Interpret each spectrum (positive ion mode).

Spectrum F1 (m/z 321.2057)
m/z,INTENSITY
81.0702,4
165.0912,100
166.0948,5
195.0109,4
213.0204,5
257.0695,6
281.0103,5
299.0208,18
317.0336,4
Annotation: Ion C19H29O4+, likely [M+H]+ of C19H28O4; structure open. This scan alone may not settle the call. Retention time: 174 s.
Peak assignments: 81.0702 = C6H9+; 165.0912 = C10H13O2+

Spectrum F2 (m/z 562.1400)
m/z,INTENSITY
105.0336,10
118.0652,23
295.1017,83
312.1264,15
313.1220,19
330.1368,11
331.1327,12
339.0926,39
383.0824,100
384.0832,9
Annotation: Fragments with one fitting formula: 118.0652 C8H8N+. Retention time: 95 s.

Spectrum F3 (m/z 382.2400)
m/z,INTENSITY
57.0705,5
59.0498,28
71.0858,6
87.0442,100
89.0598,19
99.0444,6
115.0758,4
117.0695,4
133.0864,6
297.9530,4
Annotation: Formula candidates: C21H36NO3S+ 0.51. The first would be C21H35NO3S as [M+H]+. Assuming C21H36NO3S+: peaks explained: 117.0695 C9H9+, 115.0758 C6H11O2+, 99.0444 C5H7O2+, 87.0442 C4H7O2+, 71.0858 C5H11+, 59.0498 C3H7O+, 57.0705 C4H9+. Retention time: 301 s.

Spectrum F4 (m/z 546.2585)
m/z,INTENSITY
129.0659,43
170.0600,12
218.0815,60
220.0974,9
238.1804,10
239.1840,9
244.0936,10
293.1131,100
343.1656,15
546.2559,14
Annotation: Fragments with one fitting formula: 129.0659 C5H9N2O2+. Retention time: 161 s.

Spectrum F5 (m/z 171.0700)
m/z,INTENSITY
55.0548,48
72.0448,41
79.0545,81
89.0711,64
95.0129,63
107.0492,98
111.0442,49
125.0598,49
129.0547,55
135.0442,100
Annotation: Fragments with one fitting formula: 79.0545 C6H7+, 55.0548 C4H7+. Retention time: 72 s.

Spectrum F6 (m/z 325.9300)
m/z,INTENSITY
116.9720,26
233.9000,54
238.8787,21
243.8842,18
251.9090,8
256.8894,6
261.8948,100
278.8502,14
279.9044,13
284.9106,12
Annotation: Likely inorganic or metal-containing ion. Retention time: 463 s.

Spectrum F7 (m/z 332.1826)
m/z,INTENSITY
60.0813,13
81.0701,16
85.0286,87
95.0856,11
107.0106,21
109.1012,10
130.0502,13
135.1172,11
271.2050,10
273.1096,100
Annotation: Tentatively the lipid CAR 10:3 (C17H27NO4, [M+Na]+). Another ion of the same compound would help confirm this. Retention time: 202 s.
Peak assignments: 60.0813 = C3H10N+; 81.0701 = C6H9+; 85.0286 = C4H5O2+; 95.0856 = C7H11+; 107.0106 = C4H4NaO2+; 109.1012 = C8H13+; 130.0502 = C5H8NO3+; 135.1172 = C10H15+; 273.1096 = C14H18NaO4+

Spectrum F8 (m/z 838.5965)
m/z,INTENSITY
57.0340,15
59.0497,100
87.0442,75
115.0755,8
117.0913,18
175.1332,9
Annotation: Fragments with one fitting formula: 117.0913 C6H13O2+, 115.0755 C6H11O2+, 87.0442 C4H7O2+, 59.0497 C3H7O+, 57.0340 C3H5O+. Retention time: 368 s.

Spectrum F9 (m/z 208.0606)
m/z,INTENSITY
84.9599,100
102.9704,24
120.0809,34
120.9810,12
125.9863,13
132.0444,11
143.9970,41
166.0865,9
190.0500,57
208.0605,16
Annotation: Ion formula probably C10H10NO4+. Much of the strong signal is not assigned to this ion. Retention time: 142 s.

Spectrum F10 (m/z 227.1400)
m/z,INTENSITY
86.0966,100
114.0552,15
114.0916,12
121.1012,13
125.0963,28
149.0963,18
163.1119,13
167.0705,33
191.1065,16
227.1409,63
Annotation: Formula candidates: C11H19N2O3+ 0.55. The first would be C11H18N2O3 as [M+H]+. Assuming C11H19N2O3+: main product ions: 167.0705 C9H11O3+, 149.0963 C10H13O+, 125.0963 C8H13O+, 121.1012 C9H13+, 114.0916 C6H12NO+, 114.0552 C5H8NO2+, 86.0966 C5H12N+. Retention time: 122 s.

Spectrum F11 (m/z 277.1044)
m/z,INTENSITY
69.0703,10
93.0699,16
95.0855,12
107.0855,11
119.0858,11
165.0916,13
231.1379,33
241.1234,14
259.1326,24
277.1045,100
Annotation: Ion formula probably C13H18NaO5+. Retention time: 212 s.
Peak assignments: 69.0703 = C5H9+; 93.0699 = C7H9+; 95.0855 = C7H11+; 107.0855 = C8H11+; 119.0858 = C9H11+; 165.0916 = C10H13O2+; 277.1045 = precursor

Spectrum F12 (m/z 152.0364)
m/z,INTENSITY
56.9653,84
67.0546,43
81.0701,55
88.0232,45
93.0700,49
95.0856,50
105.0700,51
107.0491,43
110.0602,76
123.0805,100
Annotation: No annotation. Retention time: 148 s.

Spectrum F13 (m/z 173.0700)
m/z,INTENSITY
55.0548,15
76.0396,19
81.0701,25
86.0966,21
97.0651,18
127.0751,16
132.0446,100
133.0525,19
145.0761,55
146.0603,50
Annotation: Ion formula probably C10H9N2O+. Retention time: 517 s.

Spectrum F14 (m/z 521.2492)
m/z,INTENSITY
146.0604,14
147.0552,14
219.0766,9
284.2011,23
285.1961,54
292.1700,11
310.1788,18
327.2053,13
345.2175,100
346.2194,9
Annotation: Formula candidates: C26H37N2O9+ 0.32. Precursor loses C6H8O6 to 345.2175. Retention time: 234 s.

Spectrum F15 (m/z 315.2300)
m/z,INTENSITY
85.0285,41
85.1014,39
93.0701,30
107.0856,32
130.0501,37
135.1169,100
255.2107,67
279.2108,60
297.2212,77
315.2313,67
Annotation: Ion formula probably C19H32NaO2+. Retention time: 174 s.
Peak assignments: 85.0285 = C4H5O2+; 85.1014 = C6H13+; 93.0701 = C7H9+; 107.0856 = C8H11+; 135.1169 = C10H15+; 255.2107 = C19H27+; 315.2313 = precursor

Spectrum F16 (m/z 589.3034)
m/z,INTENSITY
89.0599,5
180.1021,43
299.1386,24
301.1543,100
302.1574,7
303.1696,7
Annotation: Ion C33H41N4O6+, likely [M+H]+ of C33H40N4O6; structure open. Class: Tetrapyrroles and derivatives. Retention time: 322 s.
Ranked candidates for C33H40N4O6 [M+H]+: C=CC1=C(C)C(Cc2[nH]c(Cc3[nH]c(CC4NC(=O)C(C)=C4C=C)c(C)c3CCC(=O)O)c(CCC(=O)O)c2C)NC1=O (0.30); C=CC1=C(C)C(Cc2[nH]c(Cc3[nH]c(CC4NC(=O)C(C=C)=C4C)c(C)c3CCC(=O)O)c(CCC(=O)O)c2C)NC1=O (in silico) (0.03); none of these (0.67)
Peak assignments: 180.1021 = C10H14NO2+; 299.1386 = C17H19N2O3+; 301.1543 = C17H21N2O3+; 303.1696 = C17H23N2O3+

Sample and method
Species: Homo sapiens
Mass spectrometer: Q Exactive
Method: C18 positive ESI, Q Exactive
Extract: methanol
Clinical group: healthy
Material: urine
Study: Amerindians UrbanizationGradient
MassIVE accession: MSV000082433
